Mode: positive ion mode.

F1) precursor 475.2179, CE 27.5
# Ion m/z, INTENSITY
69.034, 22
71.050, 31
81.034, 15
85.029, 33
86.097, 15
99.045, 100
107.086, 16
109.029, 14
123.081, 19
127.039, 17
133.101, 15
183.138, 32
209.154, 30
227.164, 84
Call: Fragments with one fitting formula: 133.101 C10H13+, 127.039 C6H7O3+, 123.081 C8H11O+, 109.029 C6H5O2+, 107.086 C8H11+, 99.045 C5H7O2+. Formula: undetermined. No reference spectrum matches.

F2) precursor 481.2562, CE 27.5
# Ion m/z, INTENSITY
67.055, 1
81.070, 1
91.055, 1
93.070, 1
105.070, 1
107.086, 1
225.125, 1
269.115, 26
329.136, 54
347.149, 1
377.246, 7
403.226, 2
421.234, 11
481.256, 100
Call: Formula candidates: C22H42O9P+ (score 0.63, explains 76%); C27H38NaO6+ (score 0.21, explains 83%); C24H42KO7+ (score 0.13, explains 76%). Top candidate: [M+H]+ of C22H41O9P. If C22H42O9P+: assigned ions: 421.234 C20H38O7P+, 377.246 C19H38O5P+, 329.136 C12H26O8P+, 269.115 C10H22O6P+. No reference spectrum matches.

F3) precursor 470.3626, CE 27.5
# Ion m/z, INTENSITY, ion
67.055, 27, C5H7+
79.055, 26, C6H7+
81.071, 100, C6H9+
91.055, 19, C7H7+
93.070, 41, C7H9+
95.086, 58, C7H11+
105.070, 54, C8H9+
107.086, 31, C8H11+
109.101, 74, C8H13+
119.086, 38, C9H11+
137.132, 22, C10H17+
159.117, 50, C12H15+
161.133, 26, C12H17+
177.128, 21, C12H17O+
Call: Ion C30H48NO3+, likely [M+NH4]+ of C30H44O3; structure open.

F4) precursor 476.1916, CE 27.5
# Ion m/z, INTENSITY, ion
69.034, 1, 
70.066, 2, 
85.029, 2, 
97.029, 2, 
176.062, 4, 
191.085, 2, 
204.057, 14, C15H8O+•
219.080, 26, C16H11O+
247.075, 100, C17H11O2+
248.079, 3, 
279.101, 43, C18H15O3+
280.104, 2, 
296.128, 29, C18H18NO3+
297.112, 2, 
Call: Tentative composition C24H30NO9+.

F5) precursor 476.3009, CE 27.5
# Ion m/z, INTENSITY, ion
55.055, 24, C4H7+
67.055, 63, C5H7+
79.055, 49, C6H7+
81.071, 74, C6H9+
91.055, 41, C7H7+
93.070, 55, C7H9+
95.086, 42, C7H11+
105.070, 34, C8H9+
107.086, 26, C8H11+
119.086, 30, C9H11+
121.101, 23, C9H13+
159.117, 20, C12H15+
304.263, 52, C20H34NO+
335.259, 100, 
Call: Ion formula C27H42NO6+; adduct and structure open.

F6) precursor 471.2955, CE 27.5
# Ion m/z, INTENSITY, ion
81.071, 68, C6H9+
93.070, 49, C7H9+
95.086, 53, C7H11+
97.102, 25, C7H13+
105.070, 100, C8H9+
107.086, 46, C8H11+
109.102, 34, C8H13+
119.086, 48, C9H11+
121.101, 30, C9H13+
133.101, 63, C10H13+
147.117, 34, C11H15+
161.096, 34, C11H13O+
163.039, 48, C9H7O3+
303.232, 25, C20H31O2+
Call: Ion C25H43O8+, likely [M+H]+ of C25H42O8; structure open.

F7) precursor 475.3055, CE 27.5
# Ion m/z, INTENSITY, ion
55.055, 27, C4H7+
67.055, 100, C5H7+
69.071, 26, C5H9+
79.055, 96, C6H7+
81.071, 100, C6H9+
91.055, 72, C7H7+
93.070, 100, C7H9+
95.086, 37, C7H11+
105.070, 41, C8H9+
107.086, 35, C8H11+
147.117, 35, C11H15+
171.117, 27, C13H15+
207.138, 32, C13H19O2+
475.305, 64, C28H43O6+ (precursor)
Call: Tentative composition C28H43O6+.

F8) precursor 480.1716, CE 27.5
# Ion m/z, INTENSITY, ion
69.034, 60, C4H5O+
70.066, 36, 
71.050, 26, C4H7O+
85.029, 100, C4H5O2+
87.045, 31, C4H7O2+
97.029, 40, C5H5O2+
98.060, 17, 
115.039, 46, C5H7O3+
123.044, 29, C7H7O2+
129.055, 17, C6H9O3+
133.050, 49, C5H9O4+
137.060, 23, C8H9O2+
169.049, 18, C8H9O4+
231.102, 21, C14H15O3+
Call: Tentative composition C19H30NO13+.

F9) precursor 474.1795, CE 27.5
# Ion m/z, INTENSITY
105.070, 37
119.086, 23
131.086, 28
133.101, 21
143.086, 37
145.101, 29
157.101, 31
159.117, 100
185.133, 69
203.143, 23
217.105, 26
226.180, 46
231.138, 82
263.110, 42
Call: Formula candidates: C21H32NO9S+ (score 0.76, explains 89%). If C21H32NO9S+: main product ions: 263.110 C15H19O2S+, 231.138 C15H19O2+, 226.180 C13H24NO2+, 217.105 C14H17S+, 203.143 C14H19O+, 185.133 C14H17+, 159.117 C12H15+, 157.101 C12H13+, 145.101 C11H13+, 143.086 C11H11+, 133.101 C10H13+, 131.086 C10H11+, 119.086 C9H11+, 105.070 C8H9+. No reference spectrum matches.

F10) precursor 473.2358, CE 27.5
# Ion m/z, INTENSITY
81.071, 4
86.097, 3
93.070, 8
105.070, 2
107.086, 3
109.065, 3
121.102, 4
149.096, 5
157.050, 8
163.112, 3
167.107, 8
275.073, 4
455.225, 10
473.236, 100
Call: Precursor loses H2O to 455.225. Fragments with one fitting formula: 167.107 C10H15O2+, 163.112 C11H15O+, 157.050 C7H9O4+, 149.096 C10H13O+, 121.102 C9H13+, 109.065 C7H9O+, 107.086 C8H11+, 105.070 C8H9+, 93.070 C7H9+. Formula: undetermined. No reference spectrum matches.

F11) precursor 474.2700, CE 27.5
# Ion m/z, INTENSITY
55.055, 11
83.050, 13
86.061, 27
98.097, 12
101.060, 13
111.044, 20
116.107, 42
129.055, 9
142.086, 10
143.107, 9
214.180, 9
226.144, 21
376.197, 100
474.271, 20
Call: Formula candidates: C23H40NO9+ (score 0.89, explains 77%). If C23H40NO9+: peaks explained: 376.197 C17H30NO8+, 226.144 C12H20NO3+, 214.180 C12H24NO2+, 143.107 C8H15O2+, 142.086 C7H12NO2+, 129.055 C6H9O3+, 116.107 C6H14NO+, 111.044 C6H7O2+, 101.060 C5H9O2+, 98.097 C6H12N+, 86.061 C4H8NO+, 83.050 C5H7O+, 55.055 C4H7+. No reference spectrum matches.

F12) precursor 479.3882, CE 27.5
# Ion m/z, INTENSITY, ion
67.055, 27, C5H7+
81.070, 40, C6H9+
93.070, 26, C7H9+
95.086, 35, C7H11+
105.070, 25, C8H9+
107.086, 30, C8H11+
109.101, 21, C8H13+
119.086, 26, C9H11+
121.101, 18, C9H13+
131.086, 20, C10H11+
133.101, 21, C10H13+
145.101, 23, C11H13+
159.117, 19, C12H15+
479.388, 100, C33H51O2+ (precursor)
Call: Tentative composition C33H51O2+.

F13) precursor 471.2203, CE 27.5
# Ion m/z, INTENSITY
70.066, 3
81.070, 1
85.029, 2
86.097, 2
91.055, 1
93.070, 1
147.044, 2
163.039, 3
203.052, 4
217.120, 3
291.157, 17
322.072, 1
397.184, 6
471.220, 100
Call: Precursor loses C6H12O6 to 291.157. Fragments with one fitting formula: 93.070 C7H9+, 91.055 C7H7+. Formula: undetermined. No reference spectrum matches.

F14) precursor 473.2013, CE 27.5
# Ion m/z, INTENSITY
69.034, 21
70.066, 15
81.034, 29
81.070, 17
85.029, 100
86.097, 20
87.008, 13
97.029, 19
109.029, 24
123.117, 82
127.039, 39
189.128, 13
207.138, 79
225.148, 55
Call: Fragments with one fitting formula: 127.039 C6H7O3+, 123.117 C9H15+, 109.029 C6H5O2+, 97.029 C5H5O2+, 86.097 C5H12N+, 81.070 C6H9+. Often a marker: 86.097 (leucine or isoleucine immonium); isomers are possible. Formula: undetermined. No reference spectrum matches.

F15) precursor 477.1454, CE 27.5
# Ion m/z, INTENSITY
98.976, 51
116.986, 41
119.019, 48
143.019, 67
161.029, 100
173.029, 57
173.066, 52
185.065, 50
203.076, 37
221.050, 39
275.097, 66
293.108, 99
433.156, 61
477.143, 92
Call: Precursor loses CO2 to 433.156. Formula: undetermined. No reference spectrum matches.

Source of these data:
Source given for the study: Liriodendron chinense
Acquired on: Q Exactive
Project: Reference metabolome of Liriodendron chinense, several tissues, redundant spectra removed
